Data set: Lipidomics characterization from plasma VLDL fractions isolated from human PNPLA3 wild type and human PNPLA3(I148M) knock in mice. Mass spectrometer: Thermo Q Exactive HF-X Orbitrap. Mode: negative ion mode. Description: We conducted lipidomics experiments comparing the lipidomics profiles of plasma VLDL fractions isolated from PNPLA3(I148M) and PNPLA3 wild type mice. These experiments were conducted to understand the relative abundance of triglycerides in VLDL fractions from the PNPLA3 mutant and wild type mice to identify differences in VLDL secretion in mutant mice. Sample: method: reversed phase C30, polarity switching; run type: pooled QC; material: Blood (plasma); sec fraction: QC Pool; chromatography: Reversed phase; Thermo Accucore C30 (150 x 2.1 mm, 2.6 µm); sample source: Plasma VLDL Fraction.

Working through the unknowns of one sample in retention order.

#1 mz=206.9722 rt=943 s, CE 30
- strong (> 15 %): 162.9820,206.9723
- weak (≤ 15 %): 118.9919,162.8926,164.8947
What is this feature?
Likely inorganic or metal-containing ion. Confidence 0.80.

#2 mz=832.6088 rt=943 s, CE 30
- strong (> 15 %): 281.2486 [C18H33O2-],283.2646 [C18H35O2-],309.2808 [C20H37O2-]
- weak (≤ 15 %): 166.0488,255.2343,283.1068 [C13H17NO6-•],303.7133,334.2501 [C17H37NO3P-],382.7620,455.4728,542.9431,605.8419,631.5328,699.8478
What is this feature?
Likely the lipid PC 36:1 (C44H86NO8P, [M+HCOO]-). Confidence 0.79.

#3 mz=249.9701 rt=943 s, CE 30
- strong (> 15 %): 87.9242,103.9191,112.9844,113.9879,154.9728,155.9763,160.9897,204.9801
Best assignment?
Likely inorganic or metal-containing ion. Confidence 0.80. The spectrum may be mixed.

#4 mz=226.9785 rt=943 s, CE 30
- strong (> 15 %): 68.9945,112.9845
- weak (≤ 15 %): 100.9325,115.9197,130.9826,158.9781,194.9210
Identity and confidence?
Likely inorganic or metal-containing ion. Confidence 0.80.

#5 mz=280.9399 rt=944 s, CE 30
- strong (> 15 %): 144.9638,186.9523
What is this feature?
Likely inorganic or metal-containing ion. Confidence 0.80.

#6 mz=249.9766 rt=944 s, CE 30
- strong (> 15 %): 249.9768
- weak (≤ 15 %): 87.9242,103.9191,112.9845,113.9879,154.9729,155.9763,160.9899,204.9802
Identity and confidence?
Likely inorganic or metal-containing ion. Confidence 0.80.

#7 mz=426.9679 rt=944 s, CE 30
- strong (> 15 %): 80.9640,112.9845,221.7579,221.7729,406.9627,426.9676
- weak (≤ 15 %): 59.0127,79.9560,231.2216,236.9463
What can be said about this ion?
Likely inorganic or metal-containing ion. Confidence 0.80.

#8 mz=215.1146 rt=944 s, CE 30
- strong (> 15 %): 120.9216,159.1243 [C6H15N4O- (C2O2 lost)],187.1195 [C7H15N4O2- (CO lost)],215.1148 [C8H15N4O3- (precursor)]
- weak (≤ 15 %): 87.0551,112.9845,113.0343,118.9230,127.0499,142.0976 [C6H12N3O- (C2H3NO2 lost)]
Annotation?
Likely formula C8H16N4O3 ([M-H]-, ion C8H15N4O3-). Class: Carboxylic acids and derivatives. Confidence 0.89.
Possible structures for C8H16N4O3 [M-H]- (probability): NCCN(C=O)CC(=O)NCCNC=O (in silico) (0.05); O=CNCCNCC(=O)NCCNC=O (in silico) (0.05); none of these (0.90)

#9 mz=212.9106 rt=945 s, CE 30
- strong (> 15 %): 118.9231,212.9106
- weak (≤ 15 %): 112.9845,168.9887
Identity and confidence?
Likely inorganic or metal-containing ion. Confidence 0.80.

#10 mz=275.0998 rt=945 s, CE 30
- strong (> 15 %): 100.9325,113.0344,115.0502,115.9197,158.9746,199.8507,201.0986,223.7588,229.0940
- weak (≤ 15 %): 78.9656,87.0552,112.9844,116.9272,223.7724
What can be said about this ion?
Best ion formula, uncertain: C9H15N4O6-.

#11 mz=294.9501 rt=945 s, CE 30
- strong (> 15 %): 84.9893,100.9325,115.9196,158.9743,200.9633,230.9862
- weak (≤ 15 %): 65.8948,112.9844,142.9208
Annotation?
Likely inorganic or metal-containing ion. Confidence 0.80.

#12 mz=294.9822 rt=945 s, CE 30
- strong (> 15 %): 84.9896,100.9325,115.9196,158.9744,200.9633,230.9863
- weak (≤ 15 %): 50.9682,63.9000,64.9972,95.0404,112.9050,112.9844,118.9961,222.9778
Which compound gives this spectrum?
Likely inorganic or metal-containing ion. Confidence 0.80. The spectrum may be mixed.

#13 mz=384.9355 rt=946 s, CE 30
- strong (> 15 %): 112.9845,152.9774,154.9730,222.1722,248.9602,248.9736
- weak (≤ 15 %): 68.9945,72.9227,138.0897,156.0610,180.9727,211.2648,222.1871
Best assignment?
Likely inorganic or metal-containing ion. Confidence 0.80.

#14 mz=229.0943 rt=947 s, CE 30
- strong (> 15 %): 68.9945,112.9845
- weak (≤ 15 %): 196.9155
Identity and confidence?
Best ion formula, uncertain: C8H13N4O4-. Another ion of the same compound would help confirm this. Much of the strong signal is not assigned to this ion. The spectrum may be mixed.

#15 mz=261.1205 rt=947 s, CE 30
- strong (> 15 %): 87.0550,90.9324,112.9844,128.8822,146.9225,159.1243 [C6H15N4O-],187.1196 [C7H15N4O2- (C2H2O3 lost)],215.1147 [C8H15N4O3- (CH2O2 lost)],224.0470
- weak (≤ 15 %): 144.9907,188.1927,219.9545,224.0607
Best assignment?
Best ion formula, uncertain: C9H17N4O5-. Confidence 0.71.

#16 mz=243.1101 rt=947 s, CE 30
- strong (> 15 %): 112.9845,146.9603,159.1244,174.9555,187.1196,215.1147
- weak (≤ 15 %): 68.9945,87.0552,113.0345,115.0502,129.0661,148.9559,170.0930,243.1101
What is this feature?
Likely magnesium adduct ion: MgC11H15N4O-. Confidence 0.50.

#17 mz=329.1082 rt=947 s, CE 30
- strong (> 15 %): 68.9945,112.9845 [C2F3O2-]
- weak (≤ 15 %): 221.0928
What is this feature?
Likely formula C8H16N4O3 ([M+CF3COO]-, ion C10H16F3N4O5-). Class: Carboxylic acids and derivatives. Another ion of the same compound would help confirm this. Confidence 0.82.

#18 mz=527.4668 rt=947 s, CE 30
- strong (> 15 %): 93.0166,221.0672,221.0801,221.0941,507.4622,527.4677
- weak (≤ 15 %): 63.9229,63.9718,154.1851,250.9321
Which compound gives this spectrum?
Composition C32H63O5-; not identified further. Another ion of the same compound would help confirm this. Much of the strong signal is not assigned to this ion.

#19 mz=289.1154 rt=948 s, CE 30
- strong (> 15 %): 115.0504 [C4H7N2O2-],174.9554,187.1193 [C7H15N4O2-],215.1147 [C8H15N4O3- (C2H2O3 lost)],243.1096 [C9H15N4O4- (CH2O2 lost)]
- weak (≤ 15 %): 78.9482,87.0553 [C3H7N2O-],100.9327,112.9847,113.0343,115.9196,158.9774,203.1508,247.1003
Which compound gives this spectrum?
Best ion formula, uncertain: C10H17N4O6-. Class: Carboxylic acids and derivatives. Confidence 0.72.

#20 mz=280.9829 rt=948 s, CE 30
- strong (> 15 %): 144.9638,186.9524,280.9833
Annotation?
Likely inorganic or metal-containing ion. Confidence 0.80. The spectrum may be mixed.

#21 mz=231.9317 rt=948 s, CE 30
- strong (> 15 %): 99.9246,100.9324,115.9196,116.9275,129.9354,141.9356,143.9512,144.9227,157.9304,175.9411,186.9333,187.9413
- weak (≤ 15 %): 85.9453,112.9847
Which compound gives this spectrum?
Likely inorganic or metal-containing ion. Confidence 0.80.

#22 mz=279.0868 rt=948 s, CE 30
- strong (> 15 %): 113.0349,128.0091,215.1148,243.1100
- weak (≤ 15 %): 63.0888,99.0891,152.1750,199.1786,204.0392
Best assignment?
Mass differences fit HCl to 243.1100.

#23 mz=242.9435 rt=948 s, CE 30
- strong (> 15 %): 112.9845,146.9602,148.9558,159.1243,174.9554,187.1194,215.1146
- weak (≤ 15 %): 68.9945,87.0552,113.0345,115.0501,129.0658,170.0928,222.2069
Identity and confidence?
No confident match or formula. The spectrum may be mixed.

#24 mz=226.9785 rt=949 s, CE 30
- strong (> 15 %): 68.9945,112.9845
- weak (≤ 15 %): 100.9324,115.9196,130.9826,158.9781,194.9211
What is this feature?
Likely inorganic or metal-containing ion. Confidence 0.80.

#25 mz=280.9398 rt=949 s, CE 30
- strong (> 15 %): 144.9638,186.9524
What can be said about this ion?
Likely inorganic or metal-containing ion. Confidence 0.80. The spectrum may be mixed.

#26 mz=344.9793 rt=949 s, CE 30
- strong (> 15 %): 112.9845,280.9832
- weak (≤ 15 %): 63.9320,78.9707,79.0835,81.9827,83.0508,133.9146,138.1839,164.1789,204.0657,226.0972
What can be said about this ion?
Likely inorganic or metal-containing ion. Confidence 0.65.

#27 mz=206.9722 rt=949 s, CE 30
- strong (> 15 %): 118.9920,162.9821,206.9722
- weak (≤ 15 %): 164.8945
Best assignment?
Likely inorganic or metal-containing ion. Confidence 0.80.

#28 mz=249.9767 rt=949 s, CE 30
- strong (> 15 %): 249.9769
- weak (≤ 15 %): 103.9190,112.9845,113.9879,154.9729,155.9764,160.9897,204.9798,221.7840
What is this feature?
Likely inorganic or metal-containing ion. Confidence 0.80.

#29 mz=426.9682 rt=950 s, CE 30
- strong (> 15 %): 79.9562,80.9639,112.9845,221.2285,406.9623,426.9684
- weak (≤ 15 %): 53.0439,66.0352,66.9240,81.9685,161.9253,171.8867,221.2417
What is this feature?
Likely inorganic or metal-containing ion. Confidence 0.80.
